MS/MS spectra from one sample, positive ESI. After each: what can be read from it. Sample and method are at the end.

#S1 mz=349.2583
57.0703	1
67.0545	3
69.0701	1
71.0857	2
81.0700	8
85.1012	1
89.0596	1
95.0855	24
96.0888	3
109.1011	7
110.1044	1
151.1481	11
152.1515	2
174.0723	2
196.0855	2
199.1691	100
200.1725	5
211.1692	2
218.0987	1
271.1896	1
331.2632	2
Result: Likely 2-[2-[2-(2-hydroxyethoxy)ethoxy]ethoxy]ethyl decanoate, CCCCCCCCCC(=O)OCCOCCOCCOCCO (C18H36O6, [M+H]+). (p = 0.71). RT 5.9 min.
Peak formulas, by exact mass: 81.0700 C6H9+; 95.0855 C7H11+; 109.1011 C8H13+; 151.1481 C11H19+; 199.1691 C12H23O2+ (piece *CCOC(=O)CCCCCCCCC)
Ranked candidates for C18H36O6 [M+H]+: 2-[2-[2-(2-hydroxyethoxy)ethoxy]ethoxy]ethyl decanoate, CCCCCCCCCC(=O)OCCOCCOCCOCCO: 0.71; none of these: 0.29

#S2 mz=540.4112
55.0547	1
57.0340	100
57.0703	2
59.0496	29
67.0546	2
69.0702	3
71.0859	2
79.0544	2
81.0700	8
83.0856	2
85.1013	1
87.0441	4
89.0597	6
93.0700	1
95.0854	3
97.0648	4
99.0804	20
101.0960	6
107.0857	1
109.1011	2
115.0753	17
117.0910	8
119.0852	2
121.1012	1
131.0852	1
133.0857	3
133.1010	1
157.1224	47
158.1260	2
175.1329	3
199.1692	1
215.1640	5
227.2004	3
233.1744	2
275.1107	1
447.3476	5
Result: Best ion formula, uncertain: C27H58NO9+. This scan alone may not settle the call. (p = 0.71). RT 5.9 min.
Peak formulas, by exact mass: 57.0340 C3H5O+; 59.0496 C3H7O+; 81.0700 C6H9+; 89.0597 C4H9O2+; 99.0804 C6H11O+; 101.0960 C6H13O+; 115.0753 C6H11O2+; 117.0910 C6H13O2+; 157.1224 C9H17O2+; 215.1640 C12H23O3+
Ranked candidates for C27H54O9 [M+NH4]+: C=CCOCC(C)OCC(C)OCC(C)OCC(C)OCC(C)OCC(C)OCC(C)OCC(C)O (in silico): 0.06; C=CCOC(C)COC(C)COC(C)COC(C)COC(C)COC(C)COC(C)COC(C)CO (in silico): 0.04; none of these: 0.90

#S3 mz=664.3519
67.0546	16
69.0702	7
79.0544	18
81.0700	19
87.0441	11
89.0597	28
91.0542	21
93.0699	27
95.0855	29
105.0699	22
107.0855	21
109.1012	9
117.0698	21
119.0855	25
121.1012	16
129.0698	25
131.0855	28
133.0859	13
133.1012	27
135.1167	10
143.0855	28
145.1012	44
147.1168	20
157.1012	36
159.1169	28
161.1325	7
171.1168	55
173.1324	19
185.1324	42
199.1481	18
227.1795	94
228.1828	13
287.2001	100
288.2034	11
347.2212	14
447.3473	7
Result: Ranked ion formulas (unconfirmed): C31H54NO14+ 0.71. Top candidate: [M+NH4]+ of C31H50O14. Assuming C31H54NO14+: fragment formulas: 447.3473 C28H47O4+, 347.2212 C21H31O4+, 287.2001 C19H27O2+, 227.1795 C17H23+, 199.1481 C15H19+, 185.1324 C14H17+, 173.1324 C13H17+, 171.1168 C13H15+, 161.1325 C12H17+, 159.1169 C12H15+, 157.1012 C12H13+, 147.1168 C11H15+, 145.1012 C11H13+, 143.0855 C11H11+, 135.1167 C10H15+, 131.0855 C10H11+, 129.0698 C10H9+, 119.0855 C9H11+, 117.0698 C9H9+, 109.1012 C8H13+, 107.0855 C8H11+, 105.0699 C8H9+, 95.0855 C7H11+, 93.0699 C7H9+, 91.0542 C7H7+, 89.0597 C4H9O2+, 87.0441 C4H7O2+, 81.0700 C6H9+, 79.0544 C6H7+, 69.0702 C5H9+, 67.0546 C5H7+. RT 6.0 min.

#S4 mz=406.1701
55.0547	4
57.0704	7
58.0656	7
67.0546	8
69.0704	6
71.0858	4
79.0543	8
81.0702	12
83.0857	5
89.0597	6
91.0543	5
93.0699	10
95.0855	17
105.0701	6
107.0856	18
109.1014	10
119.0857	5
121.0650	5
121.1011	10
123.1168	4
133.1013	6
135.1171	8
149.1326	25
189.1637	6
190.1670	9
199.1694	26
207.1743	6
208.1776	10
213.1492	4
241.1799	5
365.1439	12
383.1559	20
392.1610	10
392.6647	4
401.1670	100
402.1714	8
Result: Fragments with one fitting formula: 149.1326 C11H17+, 135.1171 C10H15+, 121.0650 C8H9O+, 109.1014 C8H13+, 107.0856 C8H11+, 105.0701 C8H9+, 95.0855 C7H11+, 93.0699 C7H9+, 89.0597 C4H9O2+, 81.0702 C6H9+, 79.0543 C6H7+, 69.0704 C5H9+, 67.0546 C5H7+, 58.0656 C3H8N+, 57.0704 C4H9+. RT 5.9 min.

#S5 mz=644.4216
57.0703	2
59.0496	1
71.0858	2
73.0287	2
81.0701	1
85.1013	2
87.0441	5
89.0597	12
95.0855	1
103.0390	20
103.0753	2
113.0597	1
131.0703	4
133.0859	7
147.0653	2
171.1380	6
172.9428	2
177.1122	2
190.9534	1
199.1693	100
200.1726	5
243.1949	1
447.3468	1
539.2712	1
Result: Likely CCCCCCCCCC(=O)OCCOCCOCCOCCOCCOCCOCCOCCOCCOCC(=O)O (C30H58O13, [M+NH4]+). Likely class: Carboxylic acids and derivatives. (p = 0.78). RT 6.0 min.
Peak formulas, by exact mass: 87.0441 C4H7O2+; 89.0597 C4H9O2+; 103.0390 C4H7O3+ (piece *CCOCC(=O)O); 171.1380 C10H19O2+ (piece *OC(=O)CCCCCCCCC); 199.1693 C12H23O2+ (piece *CCOC(=O)CCCCCCCCC)
Ranked candidates for C30H58O13 [M+NH4]+: CCCCCCCCCC(=O)OCCOCCOCCOCCOCCOCCOCCOCCOCCOCC(=O)O: 0.78; none of these: 0.22

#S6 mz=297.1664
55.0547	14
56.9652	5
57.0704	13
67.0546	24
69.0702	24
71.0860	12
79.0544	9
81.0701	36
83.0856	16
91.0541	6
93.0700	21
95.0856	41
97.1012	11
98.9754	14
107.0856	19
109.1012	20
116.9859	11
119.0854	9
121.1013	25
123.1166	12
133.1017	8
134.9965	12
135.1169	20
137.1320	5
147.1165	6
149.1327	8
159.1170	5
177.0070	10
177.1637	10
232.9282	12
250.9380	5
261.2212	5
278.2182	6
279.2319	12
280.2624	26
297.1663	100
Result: Reads as inorganic or metal-containing ion. This scan alone may not settle the call. (p = 0.78). RT 5.9 min.

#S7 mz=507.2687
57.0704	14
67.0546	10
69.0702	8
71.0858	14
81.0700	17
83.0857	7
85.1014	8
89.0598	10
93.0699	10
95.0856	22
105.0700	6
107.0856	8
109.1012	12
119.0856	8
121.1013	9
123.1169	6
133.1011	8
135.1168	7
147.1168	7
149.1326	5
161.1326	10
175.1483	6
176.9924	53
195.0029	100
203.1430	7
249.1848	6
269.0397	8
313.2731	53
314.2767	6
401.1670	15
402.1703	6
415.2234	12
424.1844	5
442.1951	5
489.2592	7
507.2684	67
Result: Likely the lipid LPG 16:0 (C22H45O9P, [M+Na]+). (p = 0.83). RT 6.0 min.
Peak formulas, by exact mass: 57.0704 C4H9+; 67.0546 C5H7+; 69.0702 C5H9+; 71.0858 C5H11+; 81.0700 C6H9+; 83.0857 C6H11+; 85.1014 C6H13+; 89.0598 C4H9O2+; 93.0699 C7H9+; 95.0856 C7H11+; 105.0700 C8H9+; 107.0856 C8H11+; 109.1012 C8H13+; 119.0856 C9H11+; 123.1169 C9H15+; 135.1168 C10H15+; 147.1168 C11H15+; 149.1326 C11H17+; 161.1326 C12H17+; 175.1483 C13H19+; 176.9924 C3H7NaO5P+; 195.0029 C3H9NaO6P+; 203.1430 C14H19O+; 249.1848 C16H25O2+; 313.2731 C19H37O3+; 489.2592 C22H43NaO8P+; 507.2684 precursor

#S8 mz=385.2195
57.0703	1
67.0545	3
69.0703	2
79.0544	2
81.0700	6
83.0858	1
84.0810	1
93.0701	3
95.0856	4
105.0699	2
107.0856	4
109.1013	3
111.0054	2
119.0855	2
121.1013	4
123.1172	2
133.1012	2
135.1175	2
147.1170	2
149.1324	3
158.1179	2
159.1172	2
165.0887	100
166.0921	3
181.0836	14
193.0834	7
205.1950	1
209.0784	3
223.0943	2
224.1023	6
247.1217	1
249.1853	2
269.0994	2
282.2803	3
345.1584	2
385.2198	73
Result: Ranked ion formulas (unconfirmed): C18H34NaO7+ 0.09. Fragments with one fitting formula: 81.0700 C6H9+. RT 5.9 min.

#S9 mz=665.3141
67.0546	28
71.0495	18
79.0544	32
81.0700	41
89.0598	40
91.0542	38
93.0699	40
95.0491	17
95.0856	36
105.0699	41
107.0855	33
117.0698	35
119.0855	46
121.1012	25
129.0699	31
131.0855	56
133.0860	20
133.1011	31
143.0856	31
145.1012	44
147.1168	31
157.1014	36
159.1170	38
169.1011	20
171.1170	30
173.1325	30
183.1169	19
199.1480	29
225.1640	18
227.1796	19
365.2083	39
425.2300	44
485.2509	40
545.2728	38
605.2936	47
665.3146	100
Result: C32H50NaO13+; most likely C32H50O13 as [M+Na]+. No structure assigned. Another ion of the same compound would help confirm this. (p = 0.88). RT 5.9 min.
Peak formulas, by exact mass: 67.0546 C5H7+; 71.0495 C4H7O+; 79.0544 C6H7+; 81.0700 C6H9+; 89.0598 C4H9O2+; 91.0542 C7H7+; 93.0699 C7H9+; 95.0491 C6H7O+; 95.0856 C7H11+; 105.0699 C8H9+; 107.0855 C8H11+; 117.0698 C9H9+; 119.0855 C9H11+; 129.0699 C10H9+; 131.0855 C10H11+; 143.0856 C11H11+; 145.1012 C11H13+; 147.1168 C11H15+; 157.1014 C12H13+; 159.1170 C12H15+; 169.1011 C13H13+; 171.1170 C13H15+; 173.1325 C13H17+; 183.1169 C14H15+; 199.1480 C15H19+; 225.1640 C17H21+; 227.1796 C17H23+; 365.2083 C22H30NaO3+; 425.2300 C24H34NaO5+; 485.2509 C26H38NaO7+; 605.2936 C30H46NaO11+; 665.3146 precursor

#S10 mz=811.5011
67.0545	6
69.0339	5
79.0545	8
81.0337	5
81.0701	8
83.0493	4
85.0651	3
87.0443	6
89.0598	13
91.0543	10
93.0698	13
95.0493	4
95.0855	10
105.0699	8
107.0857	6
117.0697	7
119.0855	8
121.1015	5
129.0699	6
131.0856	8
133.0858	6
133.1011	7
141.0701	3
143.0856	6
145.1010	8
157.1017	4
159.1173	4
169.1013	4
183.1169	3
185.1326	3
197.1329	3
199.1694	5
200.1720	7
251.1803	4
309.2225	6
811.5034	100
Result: [M+Na]+ of C38H76O16; best candidate, uncertain: CCCCCCCCCC(=O)OCCOCCOCCOCCOCCOCCOCCOCCOCCOCCOCCOCCOCCOCCO. Another ion of the same compound would help confirm this. (p = 0.68). RT 6.0 min.
Peak formulas, by exact mass: 67.0545 C5H7+; 69.0339 C4H5O+; 79.0545 C6H7+; 81.0337 C5H5O+; 81.0701 C6H9+; 83.0493 C5H7O+; 85.0651 C5H9O+; 87.0443 C4H7O2+; 89.0598 C4H9O2+; 91.0543 C7H7+; 93.0698 C7H9+; 95.0493 C6H7O+; 95.0855 C7H11+; 105.0699 C8H9+; 107.0857 C8H11+; 117.0697 C9H9+; 119.0855 C9H11+; 129.0699 C10H9+; 131.0856 C10H11+; 141.0701 C11H9+; 143.0856 C11H11+; 145.1010 C11H13+; 157.1017 C12H13+; 159.1173 C12H15+; 169.1013 C13H13+; 183.1169 C14H15+; 185.1326 C14H17+; 197.1329 C15H17+; 199.1694 C12H23O2+; 251.1803 C19H23+; 309.2225 C22H29O+; 811.5034 precursor

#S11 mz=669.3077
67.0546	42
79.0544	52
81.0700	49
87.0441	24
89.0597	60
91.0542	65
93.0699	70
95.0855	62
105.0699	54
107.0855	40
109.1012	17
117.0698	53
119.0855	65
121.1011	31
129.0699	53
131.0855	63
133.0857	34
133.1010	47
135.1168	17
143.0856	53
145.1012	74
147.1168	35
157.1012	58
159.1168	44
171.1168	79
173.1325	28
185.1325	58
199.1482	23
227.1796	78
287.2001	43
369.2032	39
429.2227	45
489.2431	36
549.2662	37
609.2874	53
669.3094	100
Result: Ranked ion formulas (unconfirmed): C28H49N2O16+ 0.22. Mass differences fit C2H4O2 to 609.2874, C6H12O6 to 489.2431. Fragments with one fitting formula: 173.1325 C13H17+, 171.1168 C13H15+, 159.1168 C12H15+, 157.1012 C12H13+, 147.1168 C11H15+, 145.1012 C11H13+, 143.0856 C11H11+, 135.1168 C10H15+, 131.0855 C10H11+, 129.0699 C10H9+, 119.0855 C9H11+, 117.0698 C9H9+, 109.1012 C8H13+, 107.0855 C8H11+, 105.0699 C8H9+, 95.0855 C7H11+, 93.0699 C7H9+, 91.0542 C7H7+, 89.0597 C4H9O2+, 87.0441 C4H7O2+, 81.0700 C6H9+, 79.0544 C6H7+, 67.0546 C5H7+. RT 6.0 min.

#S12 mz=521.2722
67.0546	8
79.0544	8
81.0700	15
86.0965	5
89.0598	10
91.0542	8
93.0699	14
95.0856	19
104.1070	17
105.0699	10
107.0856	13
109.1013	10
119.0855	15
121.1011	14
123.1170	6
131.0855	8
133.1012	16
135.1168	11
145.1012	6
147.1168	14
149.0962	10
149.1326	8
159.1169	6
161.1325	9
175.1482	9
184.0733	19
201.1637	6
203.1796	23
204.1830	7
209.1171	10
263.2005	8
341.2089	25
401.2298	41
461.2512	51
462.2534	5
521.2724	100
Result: Mass differences fit C2H4O2 to 461.2512, C6H12O6 to 341.2089. Fragments with one fitting formula: 161.1325 C12H17+, 159.1169 C12H15+, 149.1326 C11H17+, 149.0962 C10H13O+, 147.1168 C11H15+, 145.1012 C11H13+, 135.1168 C10H15+, 131.0855 C10H11+, 123.1170 C9H15+, 119.0855 C9H11+, 109.1013 C8H13+, 107.0856 C8H11+, 105.0699 C8H9+, 104.1070 C5H14NO+, 95.0856 C7H11+, 93.0699 C7H9+, 91.0542 C7H7+, 89.0598 C4H9O2+, 86.0965 C5H12N+, 81.0700 C6H9+, 79.0544 C6H7+, 67.0546 C5H7+. RT 6.0 min.

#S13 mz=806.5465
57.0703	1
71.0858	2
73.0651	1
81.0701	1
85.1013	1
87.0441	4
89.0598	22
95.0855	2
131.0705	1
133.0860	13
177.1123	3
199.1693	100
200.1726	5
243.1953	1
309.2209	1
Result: Likely CCCCCCCCCC(=O)OCCOCCOCCOCCOCCOCCOCCOCCOCCOCCOCCOCCOCCOCCO (C38H76O16, [M+NH4]+). (p = 0.73). RT 6.0 min.
Peak formulas, by exact mass: 89.0598 C4H9O2+ (piece *CCOCCO); 199.1693 C12H23O2+ (piece *CCOC(=O)CCCCCCCCC)
Ranked candidates for C38H76O16 [M+NH4]+: CCCCCCCCCC(=O)OCCOCCOCCOCCOCCOCCOCCOCCOCCOCCOCCOCCOCCOCCO: 0.73; none of these: 0.27

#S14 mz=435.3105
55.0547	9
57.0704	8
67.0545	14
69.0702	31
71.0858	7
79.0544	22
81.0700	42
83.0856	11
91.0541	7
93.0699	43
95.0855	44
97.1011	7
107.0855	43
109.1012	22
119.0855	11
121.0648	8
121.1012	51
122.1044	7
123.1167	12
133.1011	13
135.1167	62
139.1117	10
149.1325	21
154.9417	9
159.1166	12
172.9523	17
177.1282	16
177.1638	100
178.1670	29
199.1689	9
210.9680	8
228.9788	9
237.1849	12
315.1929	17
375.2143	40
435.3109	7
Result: Ranked ion formulas (unconfirmed): C26H43O5+ 0.66. Assuming C26H43O5+: fragments: 237.1849 C15H25O2+, 199.1689 C12H23O2+, 177.1638 C13H21+, 177.1282 C12H17O+, 159.1166 C12H15+, 149.1325 C11H17+, 139.1117 C9H15O+, 135.1167 C10H15+, 123.1167 C9H15+, 121.0648 C8H9O+, 119.0855 C9H11+, 109.1012 C8H13+, 107.0855 C8H11+, 97.1011 C7H13+, 95.0855 C7H11+, 93.0699 C7H9+, 91.0541 C7H7+, 83.0856 C6H11+, 81.0700 C6H9+, 79.0544 C6H7+, 71.0858 C5H11+, 69.0702 C5H9+, 67.0545 C5H7+, 57.0704 C4H9+, 55.0547 C4H7+. RT 5.9 min.

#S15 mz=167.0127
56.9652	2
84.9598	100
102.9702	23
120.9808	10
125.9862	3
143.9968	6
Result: Reads as inorganic or metal-containing ion. (p = 0.80). RT 6.0 min.

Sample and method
Species: Homo sapiens
MS platform: Q Exactive
Study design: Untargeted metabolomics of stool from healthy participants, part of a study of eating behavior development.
Clinical group: healthy
Extract: ethanol-water (9:1)
Method: C18 RP-UHPLC, Q Exactive, positive mode
Material: stool
Title: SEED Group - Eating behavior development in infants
